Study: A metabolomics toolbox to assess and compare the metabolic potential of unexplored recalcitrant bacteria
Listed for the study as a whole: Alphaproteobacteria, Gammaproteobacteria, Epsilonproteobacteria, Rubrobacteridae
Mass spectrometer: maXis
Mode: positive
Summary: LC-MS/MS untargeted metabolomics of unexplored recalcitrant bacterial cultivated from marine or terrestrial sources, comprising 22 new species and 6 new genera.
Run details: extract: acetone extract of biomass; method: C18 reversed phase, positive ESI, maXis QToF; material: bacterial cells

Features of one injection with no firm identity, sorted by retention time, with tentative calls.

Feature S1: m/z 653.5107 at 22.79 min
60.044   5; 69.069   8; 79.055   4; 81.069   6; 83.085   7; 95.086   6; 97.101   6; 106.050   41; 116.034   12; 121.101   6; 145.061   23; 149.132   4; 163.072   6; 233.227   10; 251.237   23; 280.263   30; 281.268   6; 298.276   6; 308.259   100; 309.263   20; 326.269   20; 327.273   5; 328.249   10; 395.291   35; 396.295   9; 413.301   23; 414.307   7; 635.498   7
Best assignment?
Likely formula C37H68N2O7 ([M+H]+, ion C37H69N2O7+). Class: Carboxylic acids and derivatives.
Fragment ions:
m/z 635.498 C37H67N2O6+
m/z 413.301 C22H41N2O5+
m/z 395.291 C22H39N2O4+
m/z 328.249 C18H34NO4+
m/z 326.269 C19H36NO3+
m/z 308.259 C19H34NO2+
m/z 298.276 C18H36NO2+
m/z 280.263 C18H34NO+
m/z 251.237 C17H31O+
m/z 233.227 C17H29+
m/z 163.072 C5H11N2O4+
m/z 149.132 C11H17+
m/z 145.061 C5H9N2O3+
m/z 121.101 C9H13+
m/z 116.034 C4H6NO3+
m/z 106.050 C3H8NO3+
m/z 97.101 C7H13+
m/z 95.086 C7H11+
m/z 83.085 C6H11+
m/z 81.069 C6H9+
m/z 79.055 C6H7+
m/z 69.069 C5H9+
m/z 60.044 C2H6NO+
Structure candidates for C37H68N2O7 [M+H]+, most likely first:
CC(C)CCCCCCCC=CCCC(=O)OC(CCCCCCCCCCCC(C)C)CC(=O)NCC(=O)NC(CO)C(=O)O: 0.19
CCCCCC=CCCCCCCCC(=O)OC(CCCCCCCC)CCCCCCCC(=O)NCC(=O)NC(CO)C(=O)O: 0.14
CCC(C)CCCCCCCCCCC(CC(=O)NCC(=O)NC(CO)C(=O)O)OC(=O)CCC=CCCCCCCCC(C)C (in silico): 0.03
something else: 0.64

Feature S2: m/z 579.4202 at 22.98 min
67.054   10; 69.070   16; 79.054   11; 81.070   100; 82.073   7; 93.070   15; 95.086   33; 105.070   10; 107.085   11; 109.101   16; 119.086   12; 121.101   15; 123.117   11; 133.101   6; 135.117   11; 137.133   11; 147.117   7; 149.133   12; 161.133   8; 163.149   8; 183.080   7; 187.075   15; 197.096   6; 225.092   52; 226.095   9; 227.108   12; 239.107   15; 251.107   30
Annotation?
Best ion formula, uncertain: C41H55O2+.
Fragment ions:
m/z 251.107 C17H15O2+
m/z 239.107 C16H15O2+
m/z 227.108 C15H15O2+
m/z 225.092 C15H13O2+
m/z 197.096 C14H13O+
m/z 187.075 C12H11O2+
m/z 183.080 C13H11O+
m/z 163.149 C12H19+
m/z 161.133 C12H17+
m/z 149.133 C11H17+
m/z 147.117 C11H15+
m/z 137.133 C10H17+
m/z 135.117 C10H15+
m/z 133.101 C10H13+
m/z 123.117 C9H15+
m/z 121.101 C9H13+
m/z 119.086 C9H11+
m/z 109.101 C8H13+
m/z 107.085 C8H11+
m/z 105.070 C8H9+
m/z 95.086 C7H11+
m/z 93.070 C7H9+
m/z 81.070 C6H9+
m/z 79.054 C6H7+
m/z 69.070 C5H9+
m/z 67.054 C5H7+

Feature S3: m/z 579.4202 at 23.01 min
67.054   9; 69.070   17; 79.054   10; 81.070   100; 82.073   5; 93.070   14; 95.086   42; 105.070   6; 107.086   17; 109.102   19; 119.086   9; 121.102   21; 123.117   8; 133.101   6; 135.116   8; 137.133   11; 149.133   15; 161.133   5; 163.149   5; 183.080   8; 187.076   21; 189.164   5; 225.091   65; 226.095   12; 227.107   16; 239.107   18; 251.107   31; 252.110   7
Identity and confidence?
Best ion formula, uncertain: C41H55O2+.
Fragment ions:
m/z 251.107 C17H15O2+
m/z 239.107 C16H15O2+
m/z 227.107 C15H15O2+
m/z 225.091 C15H13O2+
m/z 189.164 C14H21+
m/z 187.076 C12H11O2+
m/z 183.080 C13H11O+
m/z 163.149 C12H19+
m/z 161.133 C12H17+
m/z 149.133 C11H17+
m/z 137.133 C10H17+
m/z 135.116 C10H15+
m/z 133.101 C10H13+
m/z 123.117 C9H15+
m/z 121.102 C9H13+
m/z 119.086 C9H11+
m/z 109.102 C8H13+
m/z 107.086 C8H11+
m/z 105.070 C8H9+
m/z 95.086 C7H11+
m/z 93.070 C7H9+
m/z 81.070 C6H9+
m/z 79.054 C6H7+
m/z 69.070 C5H9+
m/z 67.054 C5H7+

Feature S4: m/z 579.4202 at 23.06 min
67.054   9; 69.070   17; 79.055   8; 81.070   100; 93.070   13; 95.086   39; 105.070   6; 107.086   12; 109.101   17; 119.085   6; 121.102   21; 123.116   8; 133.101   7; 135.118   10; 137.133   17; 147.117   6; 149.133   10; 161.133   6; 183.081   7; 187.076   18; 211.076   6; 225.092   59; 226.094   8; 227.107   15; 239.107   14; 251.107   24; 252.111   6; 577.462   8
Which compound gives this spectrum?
Best ion formula, uncertain: C41H55O2+.
Fragment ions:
m/z 251.107 C17H15O2+
m/z 239.107 C16H15O2+
m/z 227.107 C15H15O2+
m/z 225.092 C15H13O2+
m/z 211.076 C14H11O2+
m/z 187.076 C12H11O2+
m/z 183.081 C13H11O+
m/z 161.133 C12H17+
m/z 149.133 C11H17+
m/z 147.117 C11H15+
m/z 137.133 C10H17+
m/z 135.118 C10H15+
m/z 133.101 C10H13+
m/z 123.116 C9H15+
m/z 121.102 C9H13+
m/z 119.085 C9H11+
m/z 109.101 C8H13+
m/z 107.086 C8H11+
m/z 105.070 C8H9+
m/z 95.086 C7H11+
m/z 93.070 C7H9+
m/z 81.070 C6H9+
m/z 79.055 C6H7+
m/z 69.070 C5H9+
m/z 67.054 C5H7+

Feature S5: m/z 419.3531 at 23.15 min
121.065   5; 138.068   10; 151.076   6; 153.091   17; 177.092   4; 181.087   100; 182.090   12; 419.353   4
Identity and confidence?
Best ion formula, uncertain: C27H47O3+.
Fragment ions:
m/z 419.353 C27H47O3+ precursor
m/z 181.087 C10H13O3+
m/z 153.091 C9H13O2+
m/z 151.076 C9H11O2+
m/z 121.065 C8H9O+

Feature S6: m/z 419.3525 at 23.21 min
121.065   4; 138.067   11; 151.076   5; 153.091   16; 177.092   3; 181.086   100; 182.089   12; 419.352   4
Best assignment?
Best ion formula, uncertain: C27H47O3+.
Fragment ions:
m/z 419.352 C27H47O3+ precursor
m/z 181.086 C10H13O3+
m/z 153.091 C9H13O2+
m/z 151.076 C9H11O2+
m/z 121.065 C8H9O+

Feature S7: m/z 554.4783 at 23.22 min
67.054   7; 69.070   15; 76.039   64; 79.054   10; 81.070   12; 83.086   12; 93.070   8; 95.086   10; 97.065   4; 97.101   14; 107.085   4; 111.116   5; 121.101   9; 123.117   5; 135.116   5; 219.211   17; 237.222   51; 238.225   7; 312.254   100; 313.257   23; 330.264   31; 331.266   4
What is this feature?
Tentatively CC(C)CCCCCCCCCCCC(=O)OC(CCCCCCCCCCC(C)C)CC(=O)NCC(=O)O or a related isomer (C33H63NO5, [M+H]+). Class: Carboxylic acids and derivatives.
Fragment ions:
m/z 330.264 C18H36NO4+
m/z 312.254 C18H34NO3+
m/z 237.222 C16H29O+
m/z 219.211 C16H27+
m/z 135.116 C10H15+
m/z 123.117 C9H15+
m/z 121.101 C9H13+
m/z 111.116 C8H15+
m/z 107.085 C8H11+
m/z 97.101 C7H13+
m/z 97.065 C6H9O+
m/z 95.086 C7H11+
m/z 93.070 C7H9+
m/z 83.086 C6H11+
m/z 81.070 C6H9+
m/z 79.054 C6H7+
m/z 76.039 C2H6NO2+
m/z 69.070 C5H9+
m/z 67.054 C5H7+
Structure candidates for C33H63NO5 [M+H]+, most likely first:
Topostin B-553, CCCCCCCCCCCCCC(CC(=O)NCC(=O)O)OC(=O)CCCCCCCCCCCC(C)C: 0.17
CC(C)CCCCCCCCCCCC(=O)OC(CCCCCCCCCCC(C)C)CC(=O)NCC(=O)O: 0.14
something else: 0.69

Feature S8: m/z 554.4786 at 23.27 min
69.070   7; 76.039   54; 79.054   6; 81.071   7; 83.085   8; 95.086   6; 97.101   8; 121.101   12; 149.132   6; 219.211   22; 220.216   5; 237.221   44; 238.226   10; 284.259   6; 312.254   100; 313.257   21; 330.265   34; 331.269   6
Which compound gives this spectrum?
Tentatively CC(C)CCCCCCCCCCCC(=O)OC(CCCCCCCCCCC(C)C)CC(=O)NCC(=O)O or a related isomer (C33H63NO5, [M+H]+). Class: Carboxylic acids and derivatives.
Fragment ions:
m/z 330.265 C18H36NO4+
m/z 312.254 C18H34NO3+
m/z 284.259 C17H34NO2+
m/z 237.221 C16H29O+
m/z 219.211 C16H27+
m/z 149.132 C11H17+
m/z 121.101 C9H13+
m/z 97.101 C7H13+
m/z 95.086 C7H11+
m/z 83.085 C6H11+
m/z 81.071 C6H9+
m/z 79.054 C6H7+
m/z 76.039 C2H6NO2+
m/z 69.070 C5H9+
Structure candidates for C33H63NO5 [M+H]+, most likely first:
Topostin B-553, CCCCCCCCCCCCCC(CC(=O)NCC(=O)O)OC(=O)CCCCCCCCCCCC(C)C: 0.17
CC(C)CCCCCCCCCCCC(=O)OC(CCCCCCCCCCC(C)C)CC(=O)NCC(=O)O: 0.14
something else: 0.69

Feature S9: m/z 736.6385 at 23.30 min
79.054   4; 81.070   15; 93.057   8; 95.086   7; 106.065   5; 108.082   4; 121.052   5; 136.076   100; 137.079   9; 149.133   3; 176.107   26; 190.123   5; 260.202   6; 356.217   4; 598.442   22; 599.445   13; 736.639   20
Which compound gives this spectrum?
By mass alone: 95.086 C7H11+, 81.070 C6H9+.

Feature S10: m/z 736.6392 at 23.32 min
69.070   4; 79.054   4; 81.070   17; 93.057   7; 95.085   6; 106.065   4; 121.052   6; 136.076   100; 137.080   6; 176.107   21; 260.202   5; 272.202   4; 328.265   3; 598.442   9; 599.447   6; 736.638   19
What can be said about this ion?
By mass alone: 95.085 C7H11+, 81.070 C6H9+.

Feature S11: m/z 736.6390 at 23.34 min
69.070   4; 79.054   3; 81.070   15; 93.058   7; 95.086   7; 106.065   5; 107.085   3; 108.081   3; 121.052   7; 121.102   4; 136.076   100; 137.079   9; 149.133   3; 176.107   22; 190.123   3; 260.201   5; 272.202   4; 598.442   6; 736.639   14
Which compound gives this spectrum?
By mass alone: 95.086 C7H11+, 81.070 C6H9+.

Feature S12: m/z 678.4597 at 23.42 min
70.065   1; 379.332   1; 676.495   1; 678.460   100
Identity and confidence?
Best ion formula, uncertain: C39H60N5O5+. A better scan would help confirm this.
Fragment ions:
m/z 678.460 C39H60N5O5+ precursor
m/z 379.332 C23H43N2O2+
m/z 70.065 C4H8N+

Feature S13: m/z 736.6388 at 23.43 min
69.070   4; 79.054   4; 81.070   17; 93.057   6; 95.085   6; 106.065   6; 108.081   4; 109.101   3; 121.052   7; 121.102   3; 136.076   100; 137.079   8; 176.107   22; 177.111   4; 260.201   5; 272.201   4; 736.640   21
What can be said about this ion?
By mass alone: 106.065 C7H8N+, 95.085 C7H11+, 81.070 C6H9+.

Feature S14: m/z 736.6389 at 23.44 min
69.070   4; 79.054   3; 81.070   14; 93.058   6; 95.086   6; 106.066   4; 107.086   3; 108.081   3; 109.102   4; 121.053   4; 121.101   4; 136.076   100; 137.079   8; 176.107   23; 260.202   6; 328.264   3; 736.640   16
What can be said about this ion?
By mass alone: 95.086 C7H11+, 81.070 C6H9+.

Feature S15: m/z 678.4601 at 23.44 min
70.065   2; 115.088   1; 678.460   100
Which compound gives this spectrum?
Best ion formula, uncertain: C39H60N5O5+. A better scan would help confirm this.
Fragment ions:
m/z 678.460 C39H60N5O5+ precursor
m/z 115.088 C5H11N2O+
m/z 70.065 C4H8N+

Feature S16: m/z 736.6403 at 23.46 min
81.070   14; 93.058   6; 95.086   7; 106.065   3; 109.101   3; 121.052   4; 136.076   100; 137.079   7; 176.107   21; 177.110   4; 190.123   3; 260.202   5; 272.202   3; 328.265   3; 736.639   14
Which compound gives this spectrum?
By mass alone: 95.086 C7H11+, 81.070 C6H9+.

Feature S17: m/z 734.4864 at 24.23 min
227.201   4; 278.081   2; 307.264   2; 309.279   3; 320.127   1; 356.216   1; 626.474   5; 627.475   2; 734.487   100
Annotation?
Formula candidates: C41H68NO10+ (score 0.17, explains 100%).

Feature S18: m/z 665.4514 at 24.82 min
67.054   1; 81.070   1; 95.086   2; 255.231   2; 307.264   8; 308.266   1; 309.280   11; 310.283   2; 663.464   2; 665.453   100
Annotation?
By mass alone: 95.086 C7H11+, 67.054 C5H7+.

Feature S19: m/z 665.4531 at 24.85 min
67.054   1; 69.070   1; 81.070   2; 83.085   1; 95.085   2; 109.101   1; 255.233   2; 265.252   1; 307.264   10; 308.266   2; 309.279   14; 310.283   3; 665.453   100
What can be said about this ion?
By mass alone: 109.101 C8H13+, 95.085 C7H11+, 83.085 C6H11+, 81.070 C6H9+, 69.070 C5H9+.
